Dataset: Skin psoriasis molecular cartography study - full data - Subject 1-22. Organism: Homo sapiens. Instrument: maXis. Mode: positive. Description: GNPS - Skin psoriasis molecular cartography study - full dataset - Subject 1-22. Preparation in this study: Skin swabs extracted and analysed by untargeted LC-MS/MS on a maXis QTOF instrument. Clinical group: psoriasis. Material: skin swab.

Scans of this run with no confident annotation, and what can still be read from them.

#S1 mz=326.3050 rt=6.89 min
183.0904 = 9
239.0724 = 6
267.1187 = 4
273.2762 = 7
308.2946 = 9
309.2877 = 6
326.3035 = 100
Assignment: Ion formula C20H40NO2+; adduct and structure open.

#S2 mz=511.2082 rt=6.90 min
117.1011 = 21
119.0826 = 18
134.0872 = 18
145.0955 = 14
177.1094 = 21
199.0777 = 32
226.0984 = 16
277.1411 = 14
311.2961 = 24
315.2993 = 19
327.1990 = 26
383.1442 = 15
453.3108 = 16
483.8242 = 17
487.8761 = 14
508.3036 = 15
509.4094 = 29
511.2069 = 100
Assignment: Best ion formula, uncertain: C30H32NaO6+. This ion alone may not settle the call. Much of the strong signal is not assigned to this ion.

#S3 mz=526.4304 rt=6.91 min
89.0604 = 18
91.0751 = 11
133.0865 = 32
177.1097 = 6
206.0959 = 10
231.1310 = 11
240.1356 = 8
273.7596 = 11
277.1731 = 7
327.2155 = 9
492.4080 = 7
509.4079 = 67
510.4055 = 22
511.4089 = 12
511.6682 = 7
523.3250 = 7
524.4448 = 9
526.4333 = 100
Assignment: Likely formula C27H56O8 ([M+NH4]+, ion C27H60NO8+). This scan alone may not settle the call.
Possible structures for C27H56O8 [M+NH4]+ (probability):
CCCCCCCCCCCCCOCCOCCOCCOCCOCCOCCOCCO 0.18
CC(C)CCCCCCCCCCOCCOCCOCCOCCOCCOCCOCCO 0.13
something else 0.69
Peak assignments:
91.0751: C4H11O2+
240.1356: C13H20O4+•
509.4079: C27H57O8+ (NH3 lost)
526.4333: C27H60NO8+ (precursor)

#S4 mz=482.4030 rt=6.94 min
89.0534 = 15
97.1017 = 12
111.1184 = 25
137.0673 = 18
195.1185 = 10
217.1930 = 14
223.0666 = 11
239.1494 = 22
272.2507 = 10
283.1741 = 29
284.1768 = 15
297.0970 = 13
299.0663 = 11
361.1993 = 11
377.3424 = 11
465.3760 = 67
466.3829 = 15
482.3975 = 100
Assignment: Mass differences fit NH3 to 465.3760. Fragments with one fitting formula: 97.1017 C7H13+. No formula scored well. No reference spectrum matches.

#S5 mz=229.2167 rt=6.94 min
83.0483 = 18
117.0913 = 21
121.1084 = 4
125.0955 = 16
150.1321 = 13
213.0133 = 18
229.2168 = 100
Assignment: Best ion formula, uncertain: C14H29O2+.
Possible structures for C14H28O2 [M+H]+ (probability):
Octyl hexanoate, CCCCCCCCOC(=O)CCCCC 0.30
6-methylheptyl hexanoate, CCCCCC(=O)OCCCCCC(C)C 0.04
Methyl tridecanoate, CCCCCCCCCCCCC(=O)OC 0.03
something else 0.63
Peak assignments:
83.0483: C5H7O+ (C9H22O lost)
117.0913: C6H13O2+ (C8H16 lost)
125.0955: C8H13O+ (C6H16O lost)
229.2168: C14H29O2+ (precursor)

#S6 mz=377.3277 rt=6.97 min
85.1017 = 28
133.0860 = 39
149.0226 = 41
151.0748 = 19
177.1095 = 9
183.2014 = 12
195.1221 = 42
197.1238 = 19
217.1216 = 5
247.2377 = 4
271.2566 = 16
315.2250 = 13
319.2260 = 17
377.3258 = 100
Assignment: Best ion formula, uncertain: C21H45O5+.

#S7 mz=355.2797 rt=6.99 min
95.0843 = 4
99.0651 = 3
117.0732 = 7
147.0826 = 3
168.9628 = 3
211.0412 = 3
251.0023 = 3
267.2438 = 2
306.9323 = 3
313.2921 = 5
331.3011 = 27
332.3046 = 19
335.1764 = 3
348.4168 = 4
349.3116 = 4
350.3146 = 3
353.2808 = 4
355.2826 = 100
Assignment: Best ion formula, uncertain: C19H40NaO4+. This ion alone may not settle the call.

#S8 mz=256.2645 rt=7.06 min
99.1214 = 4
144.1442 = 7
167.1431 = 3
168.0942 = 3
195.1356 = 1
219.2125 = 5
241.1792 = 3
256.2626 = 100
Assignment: Best ion formula, uncertain: C16H34NO+. This scan alone may not settle the call.

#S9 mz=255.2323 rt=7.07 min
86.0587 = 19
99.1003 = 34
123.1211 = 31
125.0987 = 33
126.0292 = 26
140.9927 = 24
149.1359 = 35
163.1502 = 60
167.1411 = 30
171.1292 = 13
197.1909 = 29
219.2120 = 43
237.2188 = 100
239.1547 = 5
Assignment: Likely formula C16H30O2 ([M+H]+, ion C16H31O2+). Much of the strong signal is not assigned to this ion.

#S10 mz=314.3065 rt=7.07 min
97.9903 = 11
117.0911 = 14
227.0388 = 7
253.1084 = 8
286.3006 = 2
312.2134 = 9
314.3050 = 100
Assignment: Best ion formula, uncertain: C19H40NO2+. This scan alone may not settle the call.

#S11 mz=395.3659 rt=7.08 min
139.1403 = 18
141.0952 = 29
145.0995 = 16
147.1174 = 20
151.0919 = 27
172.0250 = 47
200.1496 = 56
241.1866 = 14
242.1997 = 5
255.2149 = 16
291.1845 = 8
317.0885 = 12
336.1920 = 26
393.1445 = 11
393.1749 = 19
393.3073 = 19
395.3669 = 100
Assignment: Best ion formula, uncertain: C29H47+. This scan alone may not settle the call. Much of the strong signal is not assigned to this ion.

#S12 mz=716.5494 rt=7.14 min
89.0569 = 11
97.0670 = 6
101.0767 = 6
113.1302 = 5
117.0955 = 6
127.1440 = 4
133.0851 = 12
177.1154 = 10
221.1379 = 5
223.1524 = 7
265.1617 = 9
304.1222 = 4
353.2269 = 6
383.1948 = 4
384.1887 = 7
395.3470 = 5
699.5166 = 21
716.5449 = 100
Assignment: Best ion formula, uncertain: C36H78NO12+.

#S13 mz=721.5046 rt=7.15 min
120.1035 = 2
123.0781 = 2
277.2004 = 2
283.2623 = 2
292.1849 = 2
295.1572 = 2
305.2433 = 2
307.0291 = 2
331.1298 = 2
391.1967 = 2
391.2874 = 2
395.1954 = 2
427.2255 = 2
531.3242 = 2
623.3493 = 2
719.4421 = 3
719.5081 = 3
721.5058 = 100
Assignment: Best ion formula, uncertain: C36H74NaO12+. This ion alone may not settle the call.

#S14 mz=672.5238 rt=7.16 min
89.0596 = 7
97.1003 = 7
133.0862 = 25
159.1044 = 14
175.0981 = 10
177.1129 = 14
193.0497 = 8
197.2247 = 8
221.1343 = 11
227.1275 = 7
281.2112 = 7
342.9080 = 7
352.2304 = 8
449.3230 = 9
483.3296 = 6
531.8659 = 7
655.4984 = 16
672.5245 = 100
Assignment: Best ion formula, uncertain: C34H74NO11+.
Peak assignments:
89.0596: C4H9O2+
97.1003: C7H13+
133.0862: C6H13O3+
159.1044: C11H13N+•
175.0981: C11H13NO+•
177.1129: C8H17O4+
193.0497: C10H9O4+
197.2247: C14H29+
227.1275: C12H19O4+
281.2112: C17H29O3+
352.2304: C16H34NO7+
655.4984: C34H71O11+ (NH3 lost)
672.5245: C34H74NO11+ (precursor)

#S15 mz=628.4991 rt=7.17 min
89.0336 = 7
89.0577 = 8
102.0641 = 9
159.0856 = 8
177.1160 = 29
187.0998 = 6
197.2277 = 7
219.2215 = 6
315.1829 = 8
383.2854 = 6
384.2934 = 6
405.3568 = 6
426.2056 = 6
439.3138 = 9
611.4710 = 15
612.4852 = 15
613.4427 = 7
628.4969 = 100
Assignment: Ion formula C32H70NO10+; adduct and structure open. This scan alone may not settle the call.

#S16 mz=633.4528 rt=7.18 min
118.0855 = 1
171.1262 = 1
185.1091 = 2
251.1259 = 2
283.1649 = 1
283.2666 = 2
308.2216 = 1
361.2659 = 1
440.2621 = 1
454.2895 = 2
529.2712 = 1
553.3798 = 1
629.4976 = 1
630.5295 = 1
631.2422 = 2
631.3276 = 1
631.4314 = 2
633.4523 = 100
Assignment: Best ion formula, uncertain: C32H66NaO10+. This ion alone may not settle the call.

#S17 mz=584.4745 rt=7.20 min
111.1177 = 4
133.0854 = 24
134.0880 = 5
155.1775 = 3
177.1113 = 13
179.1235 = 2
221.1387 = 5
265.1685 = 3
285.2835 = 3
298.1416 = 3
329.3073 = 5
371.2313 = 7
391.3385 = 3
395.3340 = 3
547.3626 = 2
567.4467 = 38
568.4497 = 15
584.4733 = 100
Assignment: Likely formula C30H62O9 ([M+NH4]+, ion C30H66NO9+). Likely class: Organooxygen compounds.
Possible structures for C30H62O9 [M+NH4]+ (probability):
CCCCCCCCCCCCCCOCCOCCOCCOCCOCCOCCOCCOCCO 0.51
something else 0.49
Peak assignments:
111.1177: C8H15+
133.0854: C6H13O3+
177.1113: C8H17O4+
221.1387: C10H21O5+
391.3385: C22H47O5+ (C8H19NO4 lost)
567.4467: C30H63O9+ (NH3 lost)
584.4733: C30H66NO9+ (precursor)

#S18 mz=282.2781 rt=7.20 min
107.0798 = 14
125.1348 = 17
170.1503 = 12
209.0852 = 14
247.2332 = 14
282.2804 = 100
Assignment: Best ion formula, uncertain: C18H36NO+.

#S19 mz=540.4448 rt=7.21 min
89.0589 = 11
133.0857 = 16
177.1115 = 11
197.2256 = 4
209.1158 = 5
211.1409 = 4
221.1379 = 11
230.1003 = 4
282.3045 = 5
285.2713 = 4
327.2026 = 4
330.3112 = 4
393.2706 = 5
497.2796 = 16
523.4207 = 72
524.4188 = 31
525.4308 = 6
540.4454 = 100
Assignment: Best ion formula, uncertain: C28H62NO8+. This scan alone may not settle the call.
Peak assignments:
197.2256: C14H29+
209.1158: C12H17O3+
327.2026: C14H31O8+
523.4207: C28H59O8+ (NH3 lost)
524.4188: C27H58NO8+ (CH4 lost)
540.4454: C28H62NO8+ (precursor)

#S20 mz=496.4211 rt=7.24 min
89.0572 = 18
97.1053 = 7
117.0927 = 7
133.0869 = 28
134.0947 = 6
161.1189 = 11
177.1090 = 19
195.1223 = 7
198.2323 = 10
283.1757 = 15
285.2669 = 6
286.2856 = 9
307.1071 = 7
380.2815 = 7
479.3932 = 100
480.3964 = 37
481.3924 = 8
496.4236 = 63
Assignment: Likely formula C26H54O7 ([M+NH4]+, ion C26H58NO7+).
Possible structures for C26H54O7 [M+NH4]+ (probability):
3,6,9,12,15,18-Hexaoxadotriacontan-1-ol, CCCCCCCCCCCCCCOCCOCCOCCOCCOCCOCCO 0.43
something else 0.57
Peak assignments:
161.1189: C11H15N+•
195.1223: C8H19O5+
283.1757: C12H27O7+
479.3932: C26H55O7+ (NH3 lost)
496.4236: C26H58NO7+ (precursor)

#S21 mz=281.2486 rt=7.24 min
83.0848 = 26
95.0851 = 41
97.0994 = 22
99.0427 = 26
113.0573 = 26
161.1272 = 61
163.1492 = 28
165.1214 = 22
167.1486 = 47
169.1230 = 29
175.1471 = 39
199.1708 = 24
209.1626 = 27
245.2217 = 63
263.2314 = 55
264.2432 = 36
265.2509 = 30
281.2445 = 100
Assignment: Fragments with one fitting formula: 169.1230 C10H17O2+, 163.1492 C12H19+, 95.0851 C7H11+, 83.0848 C6H11+. No formula scored well. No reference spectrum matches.

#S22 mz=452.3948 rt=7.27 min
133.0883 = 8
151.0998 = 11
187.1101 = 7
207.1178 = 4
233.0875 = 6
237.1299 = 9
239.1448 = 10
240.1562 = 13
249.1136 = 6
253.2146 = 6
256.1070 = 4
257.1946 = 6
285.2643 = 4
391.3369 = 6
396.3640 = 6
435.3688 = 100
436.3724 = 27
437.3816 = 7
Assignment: Best ion formula, uncertain: C24H54NO6+. This ion alone may not settle the call.
Peak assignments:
151.0998: C9H13NO+•
435.3688: C24H51O6+ (NH3 lost)

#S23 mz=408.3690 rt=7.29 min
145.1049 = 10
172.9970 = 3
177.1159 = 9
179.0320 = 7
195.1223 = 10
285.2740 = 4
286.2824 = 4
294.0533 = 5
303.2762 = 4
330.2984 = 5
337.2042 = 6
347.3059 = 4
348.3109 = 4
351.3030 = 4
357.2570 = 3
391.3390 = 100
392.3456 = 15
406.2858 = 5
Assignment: Likely formula C22H46O5 ([M+NH4]+, ion C22H50NO5+). This scan alone may not settle the call.
Possible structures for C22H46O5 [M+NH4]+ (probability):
2-[2-[2-(2-tetradecoxyethoxy)ethoxy]ethoxy]ethanol, CCCCCCCCCCCCCCOCCOCCOCCOCCO 0.33
something else 0.67
Peak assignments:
195.1223: C8H19O5+
330.2984: C19H40NO3+ (C3H10O2 lost)
348.3109: C19H42NO4+ (C3H8O lost)
391.3390: C22H47O5+ (NH3 lost)

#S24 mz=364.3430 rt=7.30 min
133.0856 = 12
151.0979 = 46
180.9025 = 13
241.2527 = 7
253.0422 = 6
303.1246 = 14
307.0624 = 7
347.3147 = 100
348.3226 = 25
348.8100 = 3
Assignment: Likely formula C20H42O4 ([M+NH4]+, ion C20H46NO4+). This scan alone may not settle the call.
Possible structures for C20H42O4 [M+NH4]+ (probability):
2-[2-(2-tetradecoxyethoxy)ethoxy]ethanol, CCCCCCCCCCCCCCOCCOCCOCCO 0.36
CC(C)CCCCCCCCCCCOCCOCCOCCO (in silico) 0.03
something else 0.61
Peak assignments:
347.3147: C20H43O4+ (NH3 lost)

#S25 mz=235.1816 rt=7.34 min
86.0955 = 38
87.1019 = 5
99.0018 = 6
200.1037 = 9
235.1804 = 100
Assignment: Best ion formula, uncertain: C14H23N2O+.
Peak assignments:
86.0955: C5H12N+ (C9H11NO lost)
235.1804: C14H23N2O+ (precursor)
